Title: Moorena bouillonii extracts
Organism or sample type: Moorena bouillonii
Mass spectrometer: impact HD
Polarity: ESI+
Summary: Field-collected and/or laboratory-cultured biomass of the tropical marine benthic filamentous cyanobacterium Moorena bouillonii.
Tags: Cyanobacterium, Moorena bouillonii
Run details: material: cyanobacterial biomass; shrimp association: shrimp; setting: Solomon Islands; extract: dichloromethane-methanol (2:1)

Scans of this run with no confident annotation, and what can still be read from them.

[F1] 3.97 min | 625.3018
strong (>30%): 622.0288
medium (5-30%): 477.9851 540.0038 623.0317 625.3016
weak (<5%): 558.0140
The ion is C36H41N4O6+. A better scan would help confirm this. Some main peaks are unassigned, so the spectrum may be mixed.

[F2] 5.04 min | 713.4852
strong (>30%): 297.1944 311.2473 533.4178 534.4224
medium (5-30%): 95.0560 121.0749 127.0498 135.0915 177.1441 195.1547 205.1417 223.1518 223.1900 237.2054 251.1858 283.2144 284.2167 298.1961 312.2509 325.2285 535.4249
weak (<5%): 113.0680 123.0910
By mass alone: 135.0915 C8H11N2+, 127.0498 C5H7N2O2+.

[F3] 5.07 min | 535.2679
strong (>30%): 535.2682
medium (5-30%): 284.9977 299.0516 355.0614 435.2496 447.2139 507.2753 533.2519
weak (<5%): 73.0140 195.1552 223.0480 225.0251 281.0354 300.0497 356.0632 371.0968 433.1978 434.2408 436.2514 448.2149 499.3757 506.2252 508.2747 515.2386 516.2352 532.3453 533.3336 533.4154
Unknown.

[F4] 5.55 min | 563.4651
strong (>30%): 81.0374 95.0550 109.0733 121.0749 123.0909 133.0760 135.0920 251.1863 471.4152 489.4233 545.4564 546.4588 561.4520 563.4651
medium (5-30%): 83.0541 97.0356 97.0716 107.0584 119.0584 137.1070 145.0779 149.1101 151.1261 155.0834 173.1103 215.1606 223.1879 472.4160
By mass alone: 137.1070 C8H13N2+, 135.0920 C8H11N2+, 133.0760 C8H9N2+.

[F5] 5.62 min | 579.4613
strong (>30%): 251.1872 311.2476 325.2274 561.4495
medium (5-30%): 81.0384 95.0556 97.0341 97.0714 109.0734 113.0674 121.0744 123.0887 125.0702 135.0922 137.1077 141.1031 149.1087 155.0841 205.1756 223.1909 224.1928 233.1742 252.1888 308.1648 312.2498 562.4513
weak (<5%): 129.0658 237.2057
Losses from the precursor: H2O to 561.4495. By mass alone: 137.1077 C8H13N2+, 135.0922 C8H11N2+.

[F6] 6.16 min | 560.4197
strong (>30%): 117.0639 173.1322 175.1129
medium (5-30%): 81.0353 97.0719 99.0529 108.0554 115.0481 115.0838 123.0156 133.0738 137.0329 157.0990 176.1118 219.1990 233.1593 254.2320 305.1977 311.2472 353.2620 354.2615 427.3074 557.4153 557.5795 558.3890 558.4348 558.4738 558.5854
By mass alone: 173.1322 C13H17+, 108.0554 C5H6N3+.

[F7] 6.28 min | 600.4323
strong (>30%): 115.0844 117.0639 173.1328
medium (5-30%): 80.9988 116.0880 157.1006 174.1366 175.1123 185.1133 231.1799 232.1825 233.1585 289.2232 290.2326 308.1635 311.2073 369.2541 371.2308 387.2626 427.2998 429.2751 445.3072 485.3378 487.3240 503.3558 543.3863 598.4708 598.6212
By mass alone: 173.1328 C13H17+, 157.1006 C12H13+.

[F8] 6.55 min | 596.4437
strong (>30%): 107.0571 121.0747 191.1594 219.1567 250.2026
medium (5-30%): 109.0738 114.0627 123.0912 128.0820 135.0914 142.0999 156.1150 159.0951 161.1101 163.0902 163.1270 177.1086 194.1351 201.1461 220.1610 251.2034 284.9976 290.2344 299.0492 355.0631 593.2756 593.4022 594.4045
By mass alone: 135.0914 C8H11N2+, 128.0820 C5H10N3O+, 123.0912 C7H11N2+.

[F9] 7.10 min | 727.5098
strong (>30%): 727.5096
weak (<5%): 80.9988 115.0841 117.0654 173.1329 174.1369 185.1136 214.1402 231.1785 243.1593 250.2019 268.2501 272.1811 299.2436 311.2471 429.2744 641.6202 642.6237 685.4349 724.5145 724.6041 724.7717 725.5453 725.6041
By mass alone: 173.1329 C13H17+, 117.0654 C4H9N2O2+.

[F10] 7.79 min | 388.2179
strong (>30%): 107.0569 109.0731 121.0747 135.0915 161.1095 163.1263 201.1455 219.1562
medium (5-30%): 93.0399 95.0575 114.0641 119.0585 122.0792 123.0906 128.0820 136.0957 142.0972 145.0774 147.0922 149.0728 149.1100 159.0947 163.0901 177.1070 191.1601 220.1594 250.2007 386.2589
By mass alone: 142.0972 C6H12N3O+, 135.0915 C8H11N2+, 128.0820 C5H10N3O+.
